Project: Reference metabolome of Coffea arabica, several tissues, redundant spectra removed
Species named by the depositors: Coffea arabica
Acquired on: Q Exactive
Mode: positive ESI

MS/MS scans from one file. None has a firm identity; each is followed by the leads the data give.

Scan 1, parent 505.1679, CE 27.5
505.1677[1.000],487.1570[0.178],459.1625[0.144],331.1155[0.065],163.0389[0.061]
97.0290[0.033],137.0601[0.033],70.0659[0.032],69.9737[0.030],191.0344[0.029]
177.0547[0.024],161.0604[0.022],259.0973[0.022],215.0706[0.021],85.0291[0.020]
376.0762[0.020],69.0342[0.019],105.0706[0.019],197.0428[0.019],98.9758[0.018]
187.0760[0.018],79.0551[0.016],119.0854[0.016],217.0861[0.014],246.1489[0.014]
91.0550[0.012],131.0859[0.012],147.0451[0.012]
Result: Mass differences fit H2O to 487.1570, CH2O2 to 459.1625. Low-mass fragments fit 137.0601 C8H9O2+, 131.0859 C10H11+, 119.0854 C9H11+, 105.0706 C8H9+, 97.0290 C5H5O2+, 85.0291 C4H5O2+, 69.0342 C4H5O+.

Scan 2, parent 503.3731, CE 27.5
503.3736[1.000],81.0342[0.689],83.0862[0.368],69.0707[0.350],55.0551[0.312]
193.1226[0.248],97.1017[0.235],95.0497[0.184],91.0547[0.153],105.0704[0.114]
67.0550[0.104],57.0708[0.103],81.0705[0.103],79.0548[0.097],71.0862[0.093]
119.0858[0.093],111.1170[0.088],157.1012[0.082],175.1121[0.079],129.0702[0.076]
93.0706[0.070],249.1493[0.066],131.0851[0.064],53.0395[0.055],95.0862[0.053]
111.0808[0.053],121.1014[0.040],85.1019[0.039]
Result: Low-mass fragments fit 157.1012 C12H13+, 129.0702 C10H9+, 121.1014 C9H13+, 119.0858 C9H11+, 111.1170 C8H15+, 111.0808 C7H11O+, 105.0704 C8H9+, 97.1017 C7H13+, 95.0862 C7H11+, 95.0497 C6H7O+, 93.0706 C7H9+, 91.0547 C7H7+, 85.1019 C6H13+, 83.0862 C6H11+, 81.0705 C6H9+, 81.0342 C5H5O+, 79.0548 C6H7+. Often a marker: 91.0547 (benzyl or tropylium); isomers are possible.

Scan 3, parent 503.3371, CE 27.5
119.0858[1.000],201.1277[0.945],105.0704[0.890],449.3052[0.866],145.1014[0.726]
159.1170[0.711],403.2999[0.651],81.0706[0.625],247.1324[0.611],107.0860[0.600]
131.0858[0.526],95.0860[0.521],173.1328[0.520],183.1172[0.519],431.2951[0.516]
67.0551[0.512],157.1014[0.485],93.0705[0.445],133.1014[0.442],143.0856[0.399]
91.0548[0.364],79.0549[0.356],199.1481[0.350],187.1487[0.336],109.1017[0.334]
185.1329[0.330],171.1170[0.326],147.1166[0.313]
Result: C30H47O6+; most likely C30H46O6 as [M+H]+. No structure assigned. Confidence 0.81.
Annotated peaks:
67.0551 C5H7+
79.0549 C6H7+
81.0706 C6H9+
91.0548 C7H7+
93.0705 C7H9+
95.0860 C7H11+
105.0704 C8H9+
107.0860 C8H11+
109.1017 C8H13+
119.0858 C9H11+
131.0858 C10H11+
133.1014 C10H13+
143.0856 C11H11+
145.1014 C11H13+
147.1166 C11H15+
157.1014 C12H13+
159.1170 C12H15+
171.1170 C13H15+
173.1328 C13H17+
183.1172 C14H15+
185.1329 C14H17+
187.1487 C14H19+
199.1481 C15H19+
201.1277 C14H17O+
247.1324 C15H19O3+
403.2999 C29H39O+ (CH8O5 lost)
431.2951 C30H39O2+ (H8O4 lost)
449.3052 C30H41O3+ (3 H2O lost)

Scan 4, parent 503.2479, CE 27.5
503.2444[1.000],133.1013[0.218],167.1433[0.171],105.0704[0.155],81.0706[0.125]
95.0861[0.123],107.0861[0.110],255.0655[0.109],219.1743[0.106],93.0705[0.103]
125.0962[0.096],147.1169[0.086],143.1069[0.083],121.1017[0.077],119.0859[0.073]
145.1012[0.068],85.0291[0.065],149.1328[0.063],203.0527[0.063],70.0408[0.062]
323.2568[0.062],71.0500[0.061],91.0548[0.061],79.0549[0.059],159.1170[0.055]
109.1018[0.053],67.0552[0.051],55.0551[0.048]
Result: Low-mass fragments fit 167.1433 C11H19O+, 159.1170 C12H15+, 149.1328 C11H17+, 147.1169 C11H15+, 145.1012 C11H13+, 143.1069 C8H15O2+, 133.1013 C10H13+, 125.0962 C8H13O+, 121.1017 C9H13+, 119.0859 C9H11+, 109.1018 C8H13+, 107.0861 C8H11+, 105.0704 C8H9+, 95.0861 C7H11+, 93.0705 C7H9+, 91.0548 C7H7+, 79.0549 C6H7+. Often a marker: 91.0548 (benzyl or tropylium); isomers are possible. Ranked ion formulas (unconfirmed): C24H39O11+ (score 0.40, explains 78%). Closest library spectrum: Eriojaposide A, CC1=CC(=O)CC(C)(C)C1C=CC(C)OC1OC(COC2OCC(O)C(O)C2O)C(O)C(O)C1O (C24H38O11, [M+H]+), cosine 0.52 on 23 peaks; too weak to name it. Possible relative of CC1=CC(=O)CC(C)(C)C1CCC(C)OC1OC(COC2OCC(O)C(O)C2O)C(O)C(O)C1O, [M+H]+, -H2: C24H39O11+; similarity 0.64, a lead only.

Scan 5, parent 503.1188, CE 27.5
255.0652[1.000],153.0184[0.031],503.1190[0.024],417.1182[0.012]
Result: Tentative composition C24H23O12+. Confidence 0.81.
Chance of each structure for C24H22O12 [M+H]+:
0.13 O=C(O)CC(=O)OCC1OC(Oc2cc(O)c3c(=O)c(-c4ccccc4)coc3c2)C(O)C(O)C1O
0.08 O=C(O)CC(=O)OC1C(Oc2ccc3c(=O)c(-c4ccc(O)cc4)coc3c2)OC(CO)C(O)C1O
0.07 O=C(O)CC(=O)Oc1ccc(-c2coc3cc(OC4OC(CO)C(O)C(O)C4O)ccc3c2=O)cc1
0.04 Malonyldaidzin, O=C(O)CC(=O)OCC1OC(Oc2ccc3c(=O)c(-c4ccc(O)cc4)coc3c2)C(O)C(O)C1O
0.68 not listed
Annotated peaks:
255.0652 C15H11O4+
503.1190 C24H23O12+ precursor

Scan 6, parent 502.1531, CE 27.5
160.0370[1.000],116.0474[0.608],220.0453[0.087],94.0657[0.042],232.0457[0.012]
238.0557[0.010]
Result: Ranked ion formulas (unconfirmed): C25H28NO8S+ (score 0.84, explains 100%). If C25H28NO8S+: fragments: 220.0453 C7H10NO7+, 94.0657 C6H8N+.

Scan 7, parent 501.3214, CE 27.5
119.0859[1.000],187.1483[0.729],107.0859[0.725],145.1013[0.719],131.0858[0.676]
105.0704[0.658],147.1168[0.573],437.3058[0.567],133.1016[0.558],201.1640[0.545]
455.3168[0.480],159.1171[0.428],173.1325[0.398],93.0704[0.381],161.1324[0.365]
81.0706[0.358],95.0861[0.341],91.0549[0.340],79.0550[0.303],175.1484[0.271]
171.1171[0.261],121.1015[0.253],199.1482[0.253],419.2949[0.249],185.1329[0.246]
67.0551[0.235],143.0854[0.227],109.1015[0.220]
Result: Mass differences fit CH2O2 to 455.3168, CH2O2 + H2O to 437.3058. Low-mass fragments fit 173.1325 C13H17+, 171.1171 C13H15+, 161.1324 C12H17+, 159.1171 C12H15+, 147.1168 C11H15+, 145.1013 C11H13+, 143.0854 C11H11+, 133.1016 C10H13+, 131.0858 C10H11+, 121.1015 C9H13+, 119.0859 C9H11+, 109.1015 C8H13+, 107.0859 C8H11+, 105.0704 C8H9+, 95.0861 C7H11+, 93.0704 C7H9+, 91.0549 C7H7+, 81.0706 C6H9+. Often a marker: 91.0549 (benzyl or tropylium); isomers are possible.

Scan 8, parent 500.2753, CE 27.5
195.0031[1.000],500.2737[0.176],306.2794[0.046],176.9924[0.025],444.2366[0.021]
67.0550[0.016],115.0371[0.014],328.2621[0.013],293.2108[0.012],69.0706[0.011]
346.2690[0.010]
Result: C23H44NNaO7P+; most likely C23H44NO7P as [M+Na]+. No structure assigned. Confidence 0.98.
Chance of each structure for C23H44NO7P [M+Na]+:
0.24 GP-NAE 18:2, CCCCCC=CCC=CCCCCCCCC(=O)NCCOP(=O)(O)OCC(O)CO
0.76 not listed
Annotated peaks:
195.0031 C3H9NaO6P+
306.2794 C20H36NO+ (C3H8NaO6P lost)
500.2737 C23H44NNaO7P+ precursor

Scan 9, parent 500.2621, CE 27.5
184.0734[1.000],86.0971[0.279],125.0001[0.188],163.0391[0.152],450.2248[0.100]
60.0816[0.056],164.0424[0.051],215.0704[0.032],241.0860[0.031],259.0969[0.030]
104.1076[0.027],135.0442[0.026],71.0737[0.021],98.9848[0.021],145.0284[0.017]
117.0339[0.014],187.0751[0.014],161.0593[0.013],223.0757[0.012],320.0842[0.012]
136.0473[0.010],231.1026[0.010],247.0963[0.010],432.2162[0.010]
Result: Low-mass fragments fit 86.0971 C5H12N+. Ranked ion formulas (unconfirmed): C21H43NO10P+ (score 0.49, explains 83%); C26H39NNaO7+ (score 0.25, explains 83%).

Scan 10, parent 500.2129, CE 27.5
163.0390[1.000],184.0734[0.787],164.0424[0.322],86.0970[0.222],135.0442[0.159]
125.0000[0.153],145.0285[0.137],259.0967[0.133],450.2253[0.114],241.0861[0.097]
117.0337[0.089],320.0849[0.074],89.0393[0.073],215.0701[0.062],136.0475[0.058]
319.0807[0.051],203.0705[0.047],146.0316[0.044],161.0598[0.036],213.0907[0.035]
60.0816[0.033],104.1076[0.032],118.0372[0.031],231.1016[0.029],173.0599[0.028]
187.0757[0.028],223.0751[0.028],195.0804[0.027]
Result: Low-mass fragments fit 89.0393 C7H5+, 86.0970 C5H12N+.

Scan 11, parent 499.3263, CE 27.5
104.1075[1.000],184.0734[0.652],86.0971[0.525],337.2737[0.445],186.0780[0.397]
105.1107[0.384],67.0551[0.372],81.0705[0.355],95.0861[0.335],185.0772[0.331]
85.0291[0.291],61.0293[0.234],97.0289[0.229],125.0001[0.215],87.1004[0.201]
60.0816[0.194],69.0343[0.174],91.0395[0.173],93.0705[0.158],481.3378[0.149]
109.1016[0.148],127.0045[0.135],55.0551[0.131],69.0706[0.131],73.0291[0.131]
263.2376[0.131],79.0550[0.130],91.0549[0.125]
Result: Mass differences fit C6H10O5 to 337.2737. Low-mass fragments fit 109.1016 C8H13+, 104.1075 C5H14NO+, 97.0289 C5H5O2+, 95.0861 C7H11+, 93.0705 C7H9+, 91.0549 C7H7+, 91.0395 C3H7O3+, 86.0971 C5H12N+, 85.0291 C4H5O2+, 81.0705 C6H9+, 73.0291 C3H5O2+. Often a marker: 104.1075 (choline), 85.0291 (the acylcarnitine marker); isomers are possible.

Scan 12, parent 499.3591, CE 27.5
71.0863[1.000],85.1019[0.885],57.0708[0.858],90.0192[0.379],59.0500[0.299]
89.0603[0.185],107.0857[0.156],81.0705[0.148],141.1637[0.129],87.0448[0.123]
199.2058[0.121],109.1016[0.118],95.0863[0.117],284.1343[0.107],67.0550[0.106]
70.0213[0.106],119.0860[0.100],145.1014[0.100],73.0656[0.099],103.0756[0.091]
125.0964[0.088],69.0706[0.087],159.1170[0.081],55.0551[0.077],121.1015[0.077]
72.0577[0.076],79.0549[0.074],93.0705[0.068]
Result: Low-mass fragments fit 159.1170 C12H15+, 145.1014 C11H13+, 141.1637 C10H21+, 125.0964 C8H13O+, 121.1015 C9H13+, 119.0860 C9H11+, 109.1016 C8H13+, 107.0857 C8H11+, 103.0756 C5H11O2+, 93.0705 C7H9+, 89.0603 C4H9O2+, 85.1019 C6H13+, 81.0705 C6H9+, 79.0549 C6H7+. Often a marker: 89.0603 (polyethylene glycol unit); isomers are possible.

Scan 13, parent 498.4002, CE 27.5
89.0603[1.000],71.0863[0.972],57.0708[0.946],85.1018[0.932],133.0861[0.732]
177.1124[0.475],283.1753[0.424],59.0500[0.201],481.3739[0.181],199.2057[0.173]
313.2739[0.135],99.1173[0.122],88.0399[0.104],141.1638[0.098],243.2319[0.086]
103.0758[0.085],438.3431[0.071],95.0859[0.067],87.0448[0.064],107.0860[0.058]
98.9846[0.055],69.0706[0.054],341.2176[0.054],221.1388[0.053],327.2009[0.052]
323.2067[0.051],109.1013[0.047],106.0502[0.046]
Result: [M+NH4]+ of C25H52O8; a weak lead is CCCCCCCCCCCOCCOCCOCCOCCOCCOCCOCCO or something close to it. Confidence 0.52.
Chance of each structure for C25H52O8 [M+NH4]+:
0.30 CCCCCCCCCCOCC(C)OCCOCCOCCOCCOCCOCCO
0.12 CCCCCCCCCCCOCCOCCOCCOCCOCCOCCOCCO
0.58 not listed
Annotated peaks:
57.0708 C4H9+
59.0500 C3H7O+
69.0706 C5H9+
71.0863 C5H11+
85.1018 C6H13+
87.0448 C4H7O2+
89.0603 C4H9O2+
95.0859 C7H11+
99.1173 C7H15+
103.0758 C5H11O2+
107.0860 C8H11+
109.1013 C8H13+
133.0861 C6H13O3+
141.1638 C10H21+
177.1124 C8H17O4+
199.2057 C13H27O+
221.1388 C10H21O5+
243.2319 C15H31O2+
283.1753 C12H27O7+
327.2009 C14H31O8+ (C11H25N lost)
341.2176 C15H33O8+ (C10H23N lost)
438.3431 C22H48NO7+ (C3H8O lost)
481.3739 C25H53O8+ (NH3 lost)

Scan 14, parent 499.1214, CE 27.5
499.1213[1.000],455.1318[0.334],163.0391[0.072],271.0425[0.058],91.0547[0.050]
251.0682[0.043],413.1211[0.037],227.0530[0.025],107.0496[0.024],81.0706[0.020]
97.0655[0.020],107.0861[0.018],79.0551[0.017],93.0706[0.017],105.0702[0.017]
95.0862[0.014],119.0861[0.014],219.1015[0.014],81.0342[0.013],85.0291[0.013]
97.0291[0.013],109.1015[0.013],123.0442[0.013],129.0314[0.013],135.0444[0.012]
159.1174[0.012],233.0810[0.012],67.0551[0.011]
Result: Mass differences fit CO2 to 455.1318, C3H2O3 to 413.1211. Ranked ion formulas (unconfirmed): C23H24NaO11+ (score 0.53, explains 89%). If right, neutral C23H24O11, [M+Na]+. If C23H24NaO11+: peaks explained: 455.1318 C22H24NaO9+, 413.1211 C20H22NaO8+, 271.0425 C9H12NaO8+, 251.0682 C14H12NaO3+, 227.0530 C8H12NaO6+, 219.1015 C13H15O3+, 163.0391 C9H7O3+, 119.0861 C9H11+, 107.0861 C8H11+, 107.0496 C7H7O+, 105.0702 C8H9+, 97.0655 C6H9O+, 95.0862 C7H11+, 93.0706 C7H9+, 91.0547 C7H7+, 81.0706 C6H9+, 79.0551 C6H7+.

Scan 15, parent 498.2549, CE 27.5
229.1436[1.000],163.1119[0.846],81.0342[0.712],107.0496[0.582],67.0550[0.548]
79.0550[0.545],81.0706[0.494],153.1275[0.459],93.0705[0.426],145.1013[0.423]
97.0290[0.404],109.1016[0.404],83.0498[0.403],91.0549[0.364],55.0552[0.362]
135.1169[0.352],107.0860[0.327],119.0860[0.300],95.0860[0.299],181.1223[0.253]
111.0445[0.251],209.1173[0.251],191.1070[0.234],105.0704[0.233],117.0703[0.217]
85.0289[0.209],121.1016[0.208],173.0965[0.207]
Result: C21H40NO12+; most likely C21H36O12 as [M+NH4]+. No structure assigned. Confidence 0.79.
Annotated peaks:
55.0552 C4H7+
67.0550 C5H7+
79.0550 C6H7+
81.0342 C5H5O+
81.0706 C6H9+
83.0498 C5H7O+
85.0289 C4H5O2+
91.0549 C7H7+
93.0705 C7H9+
95.0860 C7H11+
97.0290 C5H5O2+
105.0704 C8H9+
107.0496 C7H7O+
107.0860 C8H11+
109.1016 C8H13+
111.0445 C6H7O2+
117.0703 C9H9+
119.0860 C9H11+
121.1016 C9H13+
135.1169 C10H15+
145.1013 C11H13+
153.1275 C10H17O+
163.1119 C11H15O+
173.0965 C12H13O+
181.1223 C11H17O2+
191.1070 C12H15O2+
209.1173 C12H17O3+
229.1436 C12H21O4+

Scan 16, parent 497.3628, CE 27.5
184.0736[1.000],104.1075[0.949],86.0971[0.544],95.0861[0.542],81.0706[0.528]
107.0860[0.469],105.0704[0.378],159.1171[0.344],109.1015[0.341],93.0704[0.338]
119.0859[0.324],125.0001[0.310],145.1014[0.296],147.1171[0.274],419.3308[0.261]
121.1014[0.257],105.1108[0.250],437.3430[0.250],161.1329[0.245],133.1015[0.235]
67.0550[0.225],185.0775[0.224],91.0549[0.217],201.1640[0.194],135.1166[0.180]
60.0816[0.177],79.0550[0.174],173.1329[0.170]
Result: Mass differences fit C2H4O2 to 437.3430. Low-mass fragments fit 173.1329 C13H17+, 161.1329 C12H17+, 159.1171 C12H15+, 147.1171 C11H15+, 145.1014 C11H13+, 135.1166 C10H15+, 133.1015 C10H13+, 121.1014 C9H13+, 119.0859 C9H11+, 109.1015 C8H13+, 107.0860 C8H11+, 105.0704 C8H9+, 104.1075 C5H14NO+, 95.0861 C7H11+, 93.0704 C7H9+, 91.0549 C7H7+, 86.0971 C5H12N+. Often a marker: 104.1075 (choline), 91.0549 (benzyl or tropylium); isomers are possible.

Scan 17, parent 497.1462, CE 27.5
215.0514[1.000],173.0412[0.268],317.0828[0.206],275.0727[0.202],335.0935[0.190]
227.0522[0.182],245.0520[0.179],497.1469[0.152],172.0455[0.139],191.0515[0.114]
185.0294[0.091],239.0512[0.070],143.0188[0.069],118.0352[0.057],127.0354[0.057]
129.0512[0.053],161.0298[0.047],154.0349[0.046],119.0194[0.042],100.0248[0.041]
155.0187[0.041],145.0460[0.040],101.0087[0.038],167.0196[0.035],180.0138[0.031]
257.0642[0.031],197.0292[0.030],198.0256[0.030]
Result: Mass differences fit C6H10O5 to 335.0935, C6H12O6 to 317.0828, C12H20O10 to 173.0412.

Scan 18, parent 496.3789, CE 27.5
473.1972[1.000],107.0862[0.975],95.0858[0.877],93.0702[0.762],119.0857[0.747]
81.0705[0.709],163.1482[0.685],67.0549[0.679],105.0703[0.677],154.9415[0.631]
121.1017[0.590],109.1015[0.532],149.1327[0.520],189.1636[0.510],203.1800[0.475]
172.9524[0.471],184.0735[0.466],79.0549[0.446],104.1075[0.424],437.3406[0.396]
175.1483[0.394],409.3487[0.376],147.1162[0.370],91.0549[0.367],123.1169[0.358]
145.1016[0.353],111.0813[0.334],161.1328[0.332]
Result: Low-mass fragments fit 163.1482 C12H19+, 161.1328 C12H17+, 149.1327 C11H17+, 145.1016 C11H13+, 123.1169 C9H15+, 121.1017 C9H13+, 119.0857 C9H11+, 109.1015 C8H13+, 107.0862 C8H11+, 105.0703 C8H9+, 104.1075 C5H14NO+, 95.0858 C7H11+, 93.0702 C7H9+, 91.0549 C7H7+, 81.0705 C6H9+, 79.0549 C6H7+. Often a marker: 104.1075 (choline), 91.0549 (benzyl or tropylium); isomers are possible.

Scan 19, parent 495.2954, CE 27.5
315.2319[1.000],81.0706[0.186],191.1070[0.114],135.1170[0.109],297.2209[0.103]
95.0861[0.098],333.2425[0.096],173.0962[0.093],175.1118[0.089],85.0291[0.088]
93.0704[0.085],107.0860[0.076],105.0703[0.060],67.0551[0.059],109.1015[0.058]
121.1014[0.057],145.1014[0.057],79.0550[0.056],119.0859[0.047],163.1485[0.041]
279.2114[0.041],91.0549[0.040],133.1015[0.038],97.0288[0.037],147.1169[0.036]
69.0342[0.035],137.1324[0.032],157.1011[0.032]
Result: C27H43O8+; most likely C27H42O8 as [M+H]+. No structure assigned. Confidence 0.74.
Chance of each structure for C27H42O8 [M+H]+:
0.07 CC(OC1OC(CO)C(O)C(O)C1O)C1C(O)CC2C3CCC4=CC(=O)CCC4(C)C3CCC21C
0.05 CC12CC(=CO)C(=O)CC1CCC1C2CCC2(C)C1CCC2(C)OC1OC(CO)C(O)C(O)C1O (in silico)
0.88 not listed
Annotated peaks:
67.0551 C5H7+
79.0550 C6H7+
81.0706 C6H9+
85.0291 C4H5O2+
91.0549 C7H7+
93.0704 C7H9+
95.0861 C7H11+
105.0703 C8H9+
107.0860 C8H11+
109.1015 C8H13+
119.0859 C9H11+
121.1014 C9H13+
135.1170 C10H15+
145.1014 C11H13+
163.1485 C12H19+
173.0962 C12H13O+
175.1118 C12H15O+
191.1070 C12H15O2+
297.2209 C21H29O+ (C6H14O7 lost)
315.2319 C21H31O2+ (C6H12O6 lost)
333.2425 C21H33O3+ (C6H10O5 lost)
